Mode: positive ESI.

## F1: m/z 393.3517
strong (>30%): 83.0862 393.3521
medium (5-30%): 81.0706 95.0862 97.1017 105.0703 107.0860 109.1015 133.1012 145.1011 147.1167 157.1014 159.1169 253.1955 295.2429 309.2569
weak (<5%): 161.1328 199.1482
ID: Tentative composition C29H45+. RT = 8.2 min.
Assigned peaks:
- 393.3521 = C29H45+ precursor
- 295.2429 = C22H31+ (loss of C7H14)
- 253.1955 = C19H25+ (loss of C10H20)
- 199.1482 = C15H19+ (loss of C14H26)
- 161.1328 = C12H17+
- 159.1169 = C12H15+
- 157.1014 = C12H13+
- 147.1167 = C11H15+
- 145.1011 = C11H13+
- 133.1012 = C10H13+
- 109.1015 = C8H13+
- 107.0860 = C8H11+
- 105.0703 = C8H9+
- 97.1017 = C7H13+
- 95.0862 = C7H11+
- 83.0862 = C6H11+
- 81.0706 = C6H9+
Chance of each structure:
- 7alpha-Hydroxystigmasterol, CCC(C=CC(C)C1CCC2C3C(O)C=C4CC(O)CCC4(C)C3CCC12C)C(C)C as [M+H-2H2O]+, p=0.08
- CCC(C=CC(C)C1CCC2C3C=CC4=CC=CCC4(C)C3CCC12C)C(C)C as [M+H]+, p=0.05
- CCC(C=CC(C)C1CCC2C3CC=C4CC(O)CC(O)C4(C)C3CCC12C)C(C)C as [M+H-2H2O]+, p=0.05
- other, p=0.82

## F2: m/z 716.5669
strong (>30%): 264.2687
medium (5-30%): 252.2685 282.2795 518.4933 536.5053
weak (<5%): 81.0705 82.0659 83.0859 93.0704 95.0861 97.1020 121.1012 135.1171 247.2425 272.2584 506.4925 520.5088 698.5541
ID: Probably HexCer 34:1;O3, C40H77NO9, as [M+H]+. RT = 8.6 min.
Assigned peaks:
- 536.5053 = C34H66NO3+ (loss of C6H12O6)
- 518.4933 = C34H64NO2+ (loss of C6H14O7)
- 506.4925 = C33H64NO2+
- 282.2795 = C18H36NO+
- 264.2687 = C18H34N+
- 252.2685 = C17H34N+

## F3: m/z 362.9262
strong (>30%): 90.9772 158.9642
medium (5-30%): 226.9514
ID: Reads as inorganic or metal-containing ion. RT = 8.7 min

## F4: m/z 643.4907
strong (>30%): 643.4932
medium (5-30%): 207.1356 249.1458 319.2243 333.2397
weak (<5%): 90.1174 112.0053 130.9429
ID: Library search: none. Tentative formulas, best first: C38H68NaO6+ (73% of fragment height). RT = 8.7 min

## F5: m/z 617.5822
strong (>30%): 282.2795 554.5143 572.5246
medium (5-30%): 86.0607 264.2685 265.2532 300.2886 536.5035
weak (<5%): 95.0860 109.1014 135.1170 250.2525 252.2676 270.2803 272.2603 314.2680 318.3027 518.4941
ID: Probably Cer 36:0;O4, C36H73NO5, as [M+NH4]+. RT = 8.9 min.
Assigned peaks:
- 572.5246 = C34H70NO5+ (loss of C2H7N)
- 554.5143 = C34H68NO4+ (loss of C2H9NO)
- 536.5035 = C34H66NO3+ (loss of C2H11NO2)
- 282.2795 = C18H36NO+
- 265.2532 = C18H33O+
- 264.2685 = C18H34N+
- 95.0860 = C7H11+
- 86.0607 = C4H8NO+

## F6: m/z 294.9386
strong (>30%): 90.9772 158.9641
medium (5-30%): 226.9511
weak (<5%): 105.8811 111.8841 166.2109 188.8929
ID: Reads as inorganic or metal-containing ion. RT = 9.0 min

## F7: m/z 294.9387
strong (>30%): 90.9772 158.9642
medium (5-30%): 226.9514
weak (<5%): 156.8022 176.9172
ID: Reads as inorganic or metal-containing ion. RT = 9.4 min

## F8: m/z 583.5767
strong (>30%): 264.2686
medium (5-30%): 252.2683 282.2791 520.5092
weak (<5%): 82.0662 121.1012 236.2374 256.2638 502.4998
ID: A weak lead: Cer 36:1;O2, C36H71NO3, [M+NH4]+. RT = 9.5 min.
Assigned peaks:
- 520.5092 = C34H66NO2+ (loss of C2H9NO)
- 282.2791 = C18H36NO+
- 264.2686 = C18H34N+
- 252.2683 = C17H34N+

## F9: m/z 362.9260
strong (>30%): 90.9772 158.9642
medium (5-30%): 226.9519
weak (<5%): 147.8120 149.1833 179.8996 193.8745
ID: Reads as inorganic or metal-containing ion. RT = 9.5 min

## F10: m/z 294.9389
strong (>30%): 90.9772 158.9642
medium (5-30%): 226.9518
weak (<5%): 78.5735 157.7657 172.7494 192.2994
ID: Reads as inorganic or metal-containing ion. RT = 9.6 min

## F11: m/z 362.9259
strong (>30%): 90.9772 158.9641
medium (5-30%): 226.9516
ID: Reads as inorganic or metal-containing ion. RT = 9.8 min

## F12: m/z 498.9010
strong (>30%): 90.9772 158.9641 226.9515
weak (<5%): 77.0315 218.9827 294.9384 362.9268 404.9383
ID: Likely salt cluster ion: C7H3O10F6Na6+. RT = 9.9 min

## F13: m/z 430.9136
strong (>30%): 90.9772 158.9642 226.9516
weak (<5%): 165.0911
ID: Likely salt cluster ion: C6H6O12Na7+. RT = 9.9 min

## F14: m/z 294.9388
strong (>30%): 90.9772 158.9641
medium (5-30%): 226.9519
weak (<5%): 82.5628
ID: Reads as inorganic or metal-containing ion. RT = 10.0 min

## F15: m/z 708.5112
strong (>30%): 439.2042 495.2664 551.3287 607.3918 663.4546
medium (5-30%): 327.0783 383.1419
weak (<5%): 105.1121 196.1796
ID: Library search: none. Tentative formulas, best first: C44H71NO4P+ (93% of fragment height). Mass differences fit C2H7N to 663.4546. RT = 10.1 min

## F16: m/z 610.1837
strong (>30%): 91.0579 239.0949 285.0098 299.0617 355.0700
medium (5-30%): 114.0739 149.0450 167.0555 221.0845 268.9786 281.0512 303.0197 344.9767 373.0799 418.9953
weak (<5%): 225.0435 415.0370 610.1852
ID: Reads as siloxane background ion. RT = 10.1 min

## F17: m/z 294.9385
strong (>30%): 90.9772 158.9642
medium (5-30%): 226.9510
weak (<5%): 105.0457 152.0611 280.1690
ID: Reads as inorganic or metal-containing ion. RT = 10.1 min

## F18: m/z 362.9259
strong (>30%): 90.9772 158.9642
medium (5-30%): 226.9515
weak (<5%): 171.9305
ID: Likely salt cluster ion: C5H5O10Na6+. RT = 10.1 min

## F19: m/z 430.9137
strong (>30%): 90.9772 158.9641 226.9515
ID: Likely salt cluster ion: C6H6O12Na7+. RT = 10.3 min

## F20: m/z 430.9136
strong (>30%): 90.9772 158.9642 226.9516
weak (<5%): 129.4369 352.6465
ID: Likely salt cluster ion: C6H6O12Na7+. RT = 10.8 min

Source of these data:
Source: Mus musculus
Mass spectrometer: Q Exactive
Method: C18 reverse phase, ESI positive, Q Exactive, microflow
Extract: methanol-water (4:1)
Treatment: iron-supplemented diet (0.6% Fe)
Material: feces
Health: healthy
Time: day 75
Diet phase: returned to normal diet
Dataset: 09182020 Mouse diet study microflow
Keywords: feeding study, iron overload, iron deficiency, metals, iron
